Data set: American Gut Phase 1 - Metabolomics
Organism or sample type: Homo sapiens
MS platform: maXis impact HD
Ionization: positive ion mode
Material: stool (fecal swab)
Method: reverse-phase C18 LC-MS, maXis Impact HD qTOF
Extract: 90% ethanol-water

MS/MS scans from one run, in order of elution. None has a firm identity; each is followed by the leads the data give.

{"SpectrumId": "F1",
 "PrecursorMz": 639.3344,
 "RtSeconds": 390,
 "peak_list": [[105.0691, 2, "C8H9+"], [117.0715, 4], [133.0841, 4], [257.2287, 5], [339.2250, 4], [399.2540, 3], [400.2501, 3], [459.2704, 7, "C25H40NaO6+"], [460.2652, 2], [517.3112, 5, "C28H46NaO7+"], [519.2960, 13, "C29H43O8+"], [520.2946, 6], [577.3368, 6, "C30H50NaO9+ loss of CH2O3"], [579.3145, 29], [580.3195, 8], [636.3489, 2], [637.3552, 16], [639.3355, 100, "C31H52NaO12+ precursor"]]}
Call: Best ion formula, uncertain: C31H52NaO12+. This scan alone may not settle the call.

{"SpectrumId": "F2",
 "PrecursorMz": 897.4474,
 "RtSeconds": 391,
 "peak_list": [[175.1470, 7, "C13H19+"], [537.3248, 9], [597.3393, 8, "C33H50NaO8+"], [657.3583, 6, "C35H54NaO10+"], [717.3911, 7], [718.3917, 5, "C37H59NaO12+•"], [777.4062, 11], [835.4431, 8, "C42H68NaO15+ loss of CH2O3"], [837.4196, 21, "C41H66NaO16+ loss of C2H4O2"], [838.4420, 9], [893.4424, 6], [893.5704, 8], [894.4620, 8], [894.5891, 7], [895.4612, 30], [895.5264, 7], [895.5943, 6], [897.4471, 100, "C43H70NaO18+ precursor"]]}
Call: Best ion formula, uncertain: C43H70NaO18+. This scan alone may not settle the call.

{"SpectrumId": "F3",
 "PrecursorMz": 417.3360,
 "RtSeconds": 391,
 "peak_list": [[81.0714, 5], [137.0598, 90, "C8H9O2+"], [137.1290, 4], [138.0626, 11], [149.0975, 7], [161.0547, 5], [163.0744, 7, "C10H11O2+"], [165.0926, 9], [177.0883, 10], [189.0945, 4], [191.1041, 4], [203.1064, 11, "C13H15O2+"], [205.1171, 5], [207.1010, 17, "C12H15O3+"], [217.1220, 4, "C14H17O2+"], [399.3284, 6], [400.2991, 4], [417.3365, 100, "C27H45O3+ precursor"]]}
Call: C27H45O3+; most likely C27H44O3 as [M+H]+. No structure assigned. This scan alone may not settle the call.

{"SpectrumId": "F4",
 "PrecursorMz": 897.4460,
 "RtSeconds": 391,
 "peak_list": [[161.1347, 2], [466.3234, 3], [537.3206, 7], [597.3425, 8, "C26H54NaO13+"], [657.3616, 6], [717.3842, 6], [775.4327, 4], [777.4049, 8], [778.4026, 4], [835.4440, 6, "C42H68NaO15+ loss of CH2O3"], [837.4258, 12], [838.4301, 7], [893.4400, 5], [893.5829, 4], [894.4534, 4], [895.4631, 26], [895.5792, 3], [897.4463, 100, "C43H70NaO18+ precursor"]]}
Call: Best ion formula, uncertain: C43H70NaO18+. This scan alone may not settle the call.

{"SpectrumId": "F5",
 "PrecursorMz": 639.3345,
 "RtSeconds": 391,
 "peak_list": [[133.0867, 5, "C6H13O3+"], [147.1160, 4, "C11H15+"], [175.1450, 5], [201.1648, 3], [227.2018, 3], [257.2254, 12, "C19H29+"], [399.2514, 5, "C23H36NaO4+"], [459.2714, 11, "C25H40NaO6+"], [518.3091, 4, "C26H46O10+•"], [519.2946, 16], [520.2976, 9, "C27H45NaO8+•"], [577.3350, 8, "C30H50NaO9+ loss of CH2O3"], [578.3392, 4], [579.3162, 32], [580.3213, 11], [636.3553, 3], [637.3547, 13], [639.3358, 100, "C31H52NaO12+ precursor"]]}
Call: Best ion formula, uncertain: C31H52NaO12+. This scan alone may not settle the call.

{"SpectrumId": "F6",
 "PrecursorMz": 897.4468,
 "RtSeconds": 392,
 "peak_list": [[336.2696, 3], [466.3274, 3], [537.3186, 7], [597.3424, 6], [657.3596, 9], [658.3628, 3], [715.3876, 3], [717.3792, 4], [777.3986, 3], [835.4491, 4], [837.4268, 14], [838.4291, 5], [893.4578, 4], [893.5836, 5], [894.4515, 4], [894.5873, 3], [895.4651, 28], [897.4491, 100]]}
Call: Best ion formula, uncertain: C43H70NaO18+. This scan alone may not settle the call.

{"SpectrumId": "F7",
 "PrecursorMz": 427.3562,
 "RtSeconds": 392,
 "peak_list": [[81.0706, 4], [95.0856, 7, "C7H11+"], [109.1013, 4], [111.0434, 3], [123.1179, 4], [133.1024, 3], [135.0775, 3], [137.0963, 7, "C9H13O+"], [137.1366, 4], [147.1178, 3], [149.0942, 6], [165.0907, 100, "C10H13O2+"], [166.0968, 15], [205.1186, 9], [323.2621, 4], [324.3247, 6], [425.2579, 4], [427.3519, 15, "C29H47O2+ precursor"]]}
Call: C29H47O2+; most likely C29H46O2 as [M+H]+. No structure assigned. Likely class: Prenol lipids. This scan alone may not settle the call.
Ranked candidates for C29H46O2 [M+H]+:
- CC(C)=CCCC(C)=CCCC(C)CCCC1(C)CCc2c(C)c(O)c(C)c(C)c2O1: 0.30
- CC(C)=CCCC(C)=CCCC(C)=CCCC(C)CCc1c(C)c(O)c(C)c(C)c1O: 0.05
- something else: 0.65

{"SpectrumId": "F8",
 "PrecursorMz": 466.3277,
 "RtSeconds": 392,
 "peak_list": [[121.1039, 6], [149.0938, 6], [149.1329, 6, "C11H17+"], [165.0899, 100, "C10H13O2+"], [166.0958, 19], [205.1268, 8], [205.1946, 14, "C15H25+"], [206.2003, 4], [294.3150, 19, "C20H40N+"], [312.3353, 12], [348.2247, 7], [405.2614, 4], [407.2435, 22], [427.3538, 5], [428.3609, 9], [463.3027, 24], [464.3064, 19], [466.3331, 40, "C23H49NO6P+ precursor"]]}
Call: A weak lead: LPE O-18:1, C23H48NO6P, [M+H]+. This scan alone may not settle the call.
